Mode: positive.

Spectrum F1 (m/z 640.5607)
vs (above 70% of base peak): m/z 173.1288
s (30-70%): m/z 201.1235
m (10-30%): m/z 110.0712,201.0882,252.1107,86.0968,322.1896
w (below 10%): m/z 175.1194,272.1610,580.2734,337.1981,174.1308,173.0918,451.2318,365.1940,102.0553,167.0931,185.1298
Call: Fragments with one fitting formula: 173.0918 C7H13N2O3+, 110.0712 C5H8N3+, 102.0553 C4H8NO2+, 86.0968 C5H12N+. Often a marker: 110.0712 (histidine immonium); isomers are possible. No confident formula. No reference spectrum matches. RT 247 s.

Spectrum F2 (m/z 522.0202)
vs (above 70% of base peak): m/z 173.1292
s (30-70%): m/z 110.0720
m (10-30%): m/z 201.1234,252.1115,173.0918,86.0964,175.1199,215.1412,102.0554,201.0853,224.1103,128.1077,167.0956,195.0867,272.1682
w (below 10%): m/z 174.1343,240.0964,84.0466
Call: Fragments with one fitting formula: 173.0918 C7H13N2O3+, 102.0554 C4H8NO2+, 86.0964 C5H12N+. Often a marker: 86.0964 (leucine or isoleucine immonium); isomers are possible. No confident formula. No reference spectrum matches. RT 246 s.

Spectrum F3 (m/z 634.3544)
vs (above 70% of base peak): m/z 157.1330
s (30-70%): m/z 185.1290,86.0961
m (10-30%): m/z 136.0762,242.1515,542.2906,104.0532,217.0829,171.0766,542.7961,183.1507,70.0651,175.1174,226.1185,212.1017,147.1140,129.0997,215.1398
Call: Fragments with one fitting formula: 171.0766 C7H11N2O3+, 136.0762 C8H10NO+, 86.0961 C5H12N+, 70.0651 C4H8N+. Often a marker: 136.0762 (tyrosine immonium), 86.0961 (leucine or isoleucine immonium), 70.0651 (proline immonium); isomers are possible. No confident formula. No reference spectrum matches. RT 244 s.

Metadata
Source: Homo sapiens
Acquired on: maXis
Sample metadata: mdd onset: After HIV; clinical group: HIV+, Lifetime MDD; material: blood plasma
Study: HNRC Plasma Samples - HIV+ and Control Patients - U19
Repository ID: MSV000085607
